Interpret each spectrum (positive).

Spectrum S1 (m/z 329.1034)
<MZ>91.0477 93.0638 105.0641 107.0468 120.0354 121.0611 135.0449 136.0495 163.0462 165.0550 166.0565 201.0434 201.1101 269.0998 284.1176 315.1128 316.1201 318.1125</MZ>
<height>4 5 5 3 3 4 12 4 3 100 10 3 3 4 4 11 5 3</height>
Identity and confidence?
Best ion formula, uncertain: C18H17O6+. Estimated probability 0.90. Observed at 139 s.
Assigned peaks: 135.0449 C8H7O2+ loss of C10H10O4; 165.0550 C9H9O3+ loss of C9H8O3

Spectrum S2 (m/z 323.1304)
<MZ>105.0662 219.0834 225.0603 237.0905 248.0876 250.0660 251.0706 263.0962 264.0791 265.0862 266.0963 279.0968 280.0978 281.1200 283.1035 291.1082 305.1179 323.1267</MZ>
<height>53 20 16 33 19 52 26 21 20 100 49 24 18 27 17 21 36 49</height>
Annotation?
Best ion formula, uncertain: C20H19O4+. Much of the strong signal is not assigned to this ion. Observed at 121 s.

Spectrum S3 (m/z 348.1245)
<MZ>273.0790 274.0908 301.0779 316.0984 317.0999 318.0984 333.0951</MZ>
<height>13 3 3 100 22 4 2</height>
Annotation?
Losses from the precursor: CH4O to 316.0984. Formula: undetermined. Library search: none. Observed at 188 s.

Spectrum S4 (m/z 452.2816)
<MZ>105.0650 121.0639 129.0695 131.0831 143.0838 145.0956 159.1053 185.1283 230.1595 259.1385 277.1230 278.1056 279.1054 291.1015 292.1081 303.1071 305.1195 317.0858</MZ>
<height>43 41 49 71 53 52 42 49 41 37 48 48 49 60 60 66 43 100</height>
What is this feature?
Small ions: 145.0956 C6H13N2O2+. Formula: undetermined. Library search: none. Observed at 213 s.

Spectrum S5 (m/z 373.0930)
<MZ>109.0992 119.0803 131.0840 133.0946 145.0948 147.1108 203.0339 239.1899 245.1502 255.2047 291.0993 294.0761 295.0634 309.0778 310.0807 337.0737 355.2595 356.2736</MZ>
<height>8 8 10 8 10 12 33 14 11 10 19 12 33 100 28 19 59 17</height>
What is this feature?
Best ion formula, uncertain: C19H17O8+. Estimated probability 0.53. Observed at 210 s.
Assigned peaks: 131.0840 C10H11+; 203.0339 C11H7O4+ loss of C8H10O4; 295.0634 C17H11O5+ loss of C2H6O3; 309.0778 C18H13O5+ loss of CH2O2 + H2O; 337.0737 C19H13O6+ loss of 2 H2O

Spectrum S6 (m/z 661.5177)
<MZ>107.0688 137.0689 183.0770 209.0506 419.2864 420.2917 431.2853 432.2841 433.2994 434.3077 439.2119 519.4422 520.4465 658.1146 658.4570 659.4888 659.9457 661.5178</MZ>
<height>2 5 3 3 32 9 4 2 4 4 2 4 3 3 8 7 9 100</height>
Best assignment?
Best ion formula, uncertain: C39H74KO5+. This ion alone may not settle the call. Observed at 403 s.

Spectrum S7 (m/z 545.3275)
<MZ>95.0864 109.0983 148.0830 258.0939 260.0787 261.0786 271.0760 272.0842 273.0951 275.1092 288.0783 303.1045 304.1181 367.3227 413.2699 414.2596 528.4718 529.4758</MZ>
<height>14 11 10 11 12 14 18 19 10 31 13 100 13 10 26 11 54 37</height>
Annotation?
Small ions: 95.0864 C7H11+. Formula: undetermined. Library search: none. Observed at 364 s.

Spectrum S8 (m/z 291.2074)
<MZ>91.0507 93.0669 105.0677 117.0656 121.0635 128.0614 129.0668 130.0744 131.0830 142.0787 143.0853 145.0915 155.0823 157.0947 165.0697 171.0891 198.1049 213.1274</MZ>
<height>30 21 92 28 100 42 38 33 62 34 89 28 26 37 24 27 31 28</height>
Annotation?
Tentative formulas, best first: C17H27N2O2+, score 0.30. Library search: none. Observed at 165 s.

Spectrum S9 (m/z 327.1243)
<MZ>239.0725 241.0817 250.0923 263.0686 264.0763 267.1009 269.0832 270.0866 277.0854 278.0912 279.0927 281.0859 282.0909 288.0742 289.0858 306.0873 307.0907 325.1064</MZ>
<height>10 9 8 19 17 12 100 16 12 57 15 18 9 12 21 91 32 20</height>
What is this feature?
Losses from the precursor: C2H4O2 to 267.1009. Tentative formulas, best first: C11H23N2O7S+, score 0.12. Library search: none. Observed at 177 s.

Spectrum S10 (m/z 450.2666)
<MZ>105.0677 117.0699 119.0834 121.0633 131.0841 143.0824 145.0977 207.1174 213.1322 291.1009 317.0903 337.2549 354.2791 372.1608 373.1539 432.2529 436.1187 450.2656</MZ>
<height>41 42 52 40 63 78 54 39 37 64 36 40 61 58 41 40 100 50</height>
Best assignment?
Losses from the precursor: H2O to 432.2529. Formula: undetermined. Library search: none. Observed at 207 s.

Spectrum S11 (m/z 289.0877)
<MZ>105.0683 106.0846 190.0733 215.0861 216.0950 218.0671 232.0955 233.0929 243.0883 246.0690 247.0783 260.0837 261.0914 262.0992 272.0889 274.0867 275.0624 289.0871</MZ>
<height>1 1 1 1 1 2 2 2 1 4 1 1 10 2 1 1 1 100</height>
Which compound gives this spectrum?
Losses from the precursor: CO to 261.0914, C2H2O3 to 215.0861. Small ions: 106.0846 C4H12NO2+. Formula: undetermined. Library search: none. Observed at 227 s.

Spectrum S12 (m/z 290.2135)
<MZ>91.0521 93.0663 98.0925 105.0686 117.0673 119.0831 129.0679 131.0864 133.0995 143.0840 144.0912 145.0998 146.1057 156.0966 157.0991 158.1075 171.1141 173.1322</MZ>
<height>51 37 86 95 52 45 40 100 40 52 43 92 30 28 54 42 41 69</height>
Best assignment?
The ion is C18H28NO2+. Much of the strong signal is not assigned to this ion. Observed at 209 s.

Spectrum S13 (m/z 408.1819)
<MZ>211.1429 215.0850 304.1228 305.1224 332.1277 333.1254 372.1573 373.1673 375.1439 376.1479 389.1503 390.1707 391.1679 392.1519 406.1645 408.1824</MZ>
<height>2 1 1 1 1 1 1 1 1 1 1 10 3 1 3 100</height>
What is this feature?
Losses from the precursor: H2O to 390.1707, 2 H2O to 372.1573. Formula: undetermined. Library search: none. Observed at 104 s.

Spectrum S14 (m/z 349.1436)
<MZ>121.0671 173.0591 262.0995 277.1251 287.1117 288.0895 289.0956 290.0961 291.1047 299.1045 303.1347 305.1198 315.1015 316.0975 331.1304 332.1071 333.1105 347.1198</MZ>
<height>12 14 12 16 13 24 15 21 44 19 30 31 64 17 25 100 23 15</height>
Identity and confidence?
Losses from the precursor: H2O to 331.1304, CH2O2 to 303.1347. Tentative formulas, best first: C17H22ClN4O2+, score 0.21. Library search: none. Observed at 225 s.

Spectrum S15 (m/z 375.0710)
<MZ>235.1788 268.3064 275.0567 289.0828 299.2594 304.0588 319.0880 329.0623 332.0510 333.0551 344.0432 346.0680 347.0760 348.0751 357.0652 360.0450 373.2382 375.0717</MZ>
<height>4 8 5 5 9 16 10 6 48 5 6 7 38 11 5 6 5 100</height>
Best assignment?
Losses from the precursor: CO to 347.0760, CH2O2 to 329.0623. Formula: undetermined. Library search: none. Observed at 298 s.

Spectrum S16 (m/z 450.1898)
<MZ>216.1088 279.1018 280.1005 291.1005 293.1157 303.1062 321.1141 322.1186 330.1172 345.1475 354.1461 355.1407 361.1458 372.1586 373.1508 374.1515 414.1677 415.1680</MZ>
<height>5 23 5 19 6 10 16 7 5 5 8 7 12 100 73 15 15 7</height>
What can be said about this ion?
Losses from the precursor: 2 H2O to 414.1677. Tentative formulas, best first: C21H28N3O8+, score 0.39. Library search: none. Observed at 233 s.

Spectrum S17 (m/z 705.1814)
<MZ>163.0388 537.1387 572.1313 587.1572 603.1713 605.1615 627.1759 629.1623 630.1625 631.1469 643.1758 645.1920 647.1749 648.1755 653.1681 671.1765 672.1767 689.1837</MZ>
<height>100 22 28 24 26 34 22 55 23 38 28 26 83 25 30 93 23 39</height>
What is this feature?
Tentative formulas, best first: C36H33O15+, score 0.55; C34H34NaO15+, score 0.30. The first would be C36H32O15 as [M+H]+. Under C36H33O15+: peaks explained: 647.1749 C34H31O13+, 643.1758 C35H31O12+, 631.1469 C33H27O13+, 629.1623 C34H29O12+, 605.1615 C32H29O12+, 587.1572 C32H27O11+, 163.0388 C9H7O3+. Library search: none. Observed at 187 s.

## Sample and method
Sample origin: Streptomyces sp. QL37
Instrument: microTOF LC
Preparation in this study: Culture extracts diluted 1:10 and analysed by microTOF LC-MS; media controls diluted 1:10 or 1:100.
Medium: R5 medium
Genotype: knockout of lugS
Title: Streptomyces species QL37 standards
Repository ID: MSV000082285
